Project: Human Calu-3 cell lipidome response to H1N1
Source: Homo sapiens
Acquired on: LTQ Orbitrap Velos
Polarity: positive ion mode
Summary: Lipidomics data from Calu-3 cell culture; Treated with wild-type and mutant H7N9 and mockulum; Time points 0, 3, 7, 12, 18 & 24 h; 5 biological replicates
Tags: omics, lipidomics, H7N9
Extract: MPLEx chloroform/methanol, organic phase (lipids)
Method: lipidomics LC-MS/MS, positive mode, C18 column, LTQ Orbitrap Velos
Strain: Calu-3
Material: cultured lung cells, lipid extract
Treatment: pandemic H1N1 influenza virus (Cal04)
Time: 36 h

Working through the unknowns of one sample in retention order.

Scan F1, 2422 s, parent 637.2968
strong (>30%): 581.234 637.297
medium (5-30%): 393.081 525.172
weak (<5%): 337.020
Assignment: Mass differences fit C4H8 to 581.234. Candidate ion formulas, none certain: C31H45N2O12+ (94% of fragment height). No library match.

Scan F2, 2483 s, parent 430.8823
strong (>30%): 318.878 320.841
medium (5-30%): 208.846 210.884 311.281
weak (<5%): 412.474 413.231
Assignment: Reads as inorganic or metal-containing ion. This scan alone may not settle the call. Estimated probability 0.78.

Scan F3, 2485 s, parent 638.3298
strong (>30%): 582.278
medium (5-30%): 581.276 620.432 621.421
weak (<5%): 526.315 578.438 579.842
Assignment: Candidate ion formulas, none certain: C29H53NO12P+ (42% of fragment height). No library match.
